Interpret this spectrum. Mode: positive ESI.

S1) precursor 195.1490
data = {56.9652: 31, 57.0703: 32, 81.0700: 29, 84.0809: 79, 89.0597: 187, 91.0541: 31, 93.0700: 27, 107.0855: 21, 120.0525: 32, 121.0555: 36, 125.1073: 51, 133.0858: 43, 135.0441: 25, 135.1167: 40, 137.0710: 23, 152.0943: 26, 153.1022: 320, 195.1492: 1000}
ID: Best ion formula, uncertain: C11H19N2O+. (p = 0.70). Retention 4.4 min.
Peak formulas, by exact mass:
- m/z 57.0703 C4H9+ (loss of C7H10N2O)
- m/z 81.0700 C6H9+ (loss of C5H10N2O)
- m/z 84.0809 C5H10N+ (loss of C6H9NO)
- m/z 91.0541 C7H7+ (loss of C4H12N2O)
- m/z 93.0700 C7H9+ (loss of C4H10N2O)
- m/z 107.0855 C8H11+ (loss of C3H8N2O)
- m/z 125.1073 C7H13N2+ (loss of C4H6O)
- m/z 135.1167 C10H15+ (loss of CH4N2O)
- m/z 137.0710 C7H9N2O+ (loss of C4H10)
- m/z 153.1022 C8H13N2O+ (loss of C3H6)
- m/z 195.1492 C11H19N2O+ (precursor)

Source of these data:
Organism or sample type: Homo sapiens
Instrument: Q Exactive
Study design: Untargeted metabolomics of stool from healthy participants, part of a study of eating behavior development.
Sample metadata: clinical group: healthy; material: stool; method: C18 RP-UHPLC, Q Exactive, positive mode; extract: ethanol-water (9:1)
Dataset: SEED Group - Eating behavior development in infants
